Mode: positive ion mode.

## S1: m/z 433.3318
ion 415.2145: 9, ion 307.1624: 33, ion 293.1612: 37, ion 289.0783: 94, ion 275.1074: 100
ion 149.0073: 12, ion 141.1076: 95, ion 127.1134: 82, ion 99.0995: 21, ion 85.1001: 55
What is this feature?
Best ion formula, uncertain: C27H45O4+. This scan alone may not settle the call. Much of the strong signal is not assigned to this ion. Retention 843 s.

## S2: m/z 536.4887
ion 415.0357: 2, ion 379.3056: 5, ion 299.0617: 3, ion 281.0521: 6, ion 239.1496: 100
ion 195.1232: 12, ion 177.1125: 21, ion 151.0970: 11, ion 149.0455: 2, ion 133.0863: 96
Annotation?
Fragments with one fitting formula: 151.0970 C6H15O4+, 133.0863 C6H13O3+. Possible markers: 133.0863 (polyethylene glycol unit). Retention 844 s.

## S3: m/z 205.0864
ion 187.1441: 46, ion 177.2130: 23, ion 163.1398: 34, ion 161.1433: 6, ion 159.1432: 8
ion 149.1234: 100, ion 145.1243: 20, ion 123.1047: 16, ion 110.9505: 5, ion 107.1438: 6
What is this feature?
Best ion formula, uncertain: C12H13O3+. This scan alone may not settle the call. Much of the strong signal is not assigned to this ion. Retention 838 s.

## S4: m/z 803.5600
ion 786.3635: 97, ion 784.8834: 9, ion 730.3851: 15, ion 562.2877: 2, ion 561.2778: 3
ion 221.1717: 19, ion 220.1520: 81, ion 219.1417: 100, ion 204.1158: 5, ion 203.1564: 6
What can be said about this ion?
Best ion formula, uncertain: C48H73N4O6+. The selected precursor is its M+2 isotope peak. Retention 850 s.

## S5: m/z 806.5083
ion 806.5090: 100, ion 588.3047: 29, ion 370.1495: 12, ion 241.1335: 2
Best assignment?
Ion C48H69N3NaO6+, likely [M+Na]+ of C48H69N3O6; structure open. Class: Benzene and substituted derivatives. This scan alone may not settle the call. Retention 851 s.
Structure candidates for C48H69N3O6 [M+Na]+, most likely first: Irganox 3114, CC(C)(C)c1cc(Cn2c(=O)n(Cc3cc(C(C)(C)C)c(O)c(C(C)(C)C)c3)c(=O)n(Cc3cc(C(C)(C)C)c(O)c(C(C)(C)C)c3)c2=O)cc(C(C)(C)C)c1O 30% | something else 70%
Peak formulas, by exact mass: 241.1335 = C15H17N2O+ | 370.1495 = C18H23N2NaO5+• | 588.3047 = C32H43N3NaO6+ | 806.5090 = precursor

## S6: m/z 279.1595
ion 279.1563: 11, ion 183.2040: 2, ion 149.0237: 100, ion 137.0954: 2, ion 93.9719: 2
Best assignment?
Tentatively Dibutyl phthalate, CCCCOC(=O)c1ccccc1C(=O)OCCCC or a related isomer (C16H22O4, [M+H]+). Class: Benzene and substituted derivatives. Retention 842 s.
Structure candidates for C16H22O4 [M+H]+, most likely first: Dibutyl phthalate, CCCCOC(=O)c1ccccc1C(=O)OCCCC 36% | Octyl hydrogen phthalate, CCCCCCCCOC(=O)c1ccccc1C(=O)O 7% | Diisobutyl phthalate, CC(C)COC(=O)c1ccccc1C(=O)OCC(C)C 7% | something else 50%
Peak formulas, by exact mass: 149.0237 = C8H5O3+

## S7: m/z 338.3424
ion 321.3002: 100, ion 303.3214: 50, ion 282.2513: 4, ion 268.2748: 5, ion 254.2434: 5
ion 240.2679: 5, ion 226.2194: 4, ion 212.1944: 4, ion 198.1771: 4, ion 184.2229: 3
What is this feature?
Best ion formula, uncertain: C22H44NO+. This scan alone may not settle the call. Retention 842 s.

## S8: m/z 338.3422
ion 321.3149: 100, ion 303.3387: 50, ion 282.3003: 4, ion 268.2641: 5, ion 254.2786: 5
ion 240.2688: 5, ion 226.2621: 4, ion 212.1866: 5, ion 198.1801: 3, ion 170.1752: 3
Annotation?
The ion is C22H44NO+. This scan alone may not settle the call. Retention 853 s.
Peak formulas, by exact mass: 240.2688 = C16H34N+ loss of C6H10O | 268.2641 = C17H34NO+ loss of C5H10 | 321.3149 = C22H41O+ loss of NH3

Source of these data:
Sample origin: Homo sapiens
Acquired on: LTQ Velos ETD
This injection: method: LC-MS/MS lipidomics, positive mode; clinical group: reference population, no known metabolic disease; material: cerebrospinal fluid
Study: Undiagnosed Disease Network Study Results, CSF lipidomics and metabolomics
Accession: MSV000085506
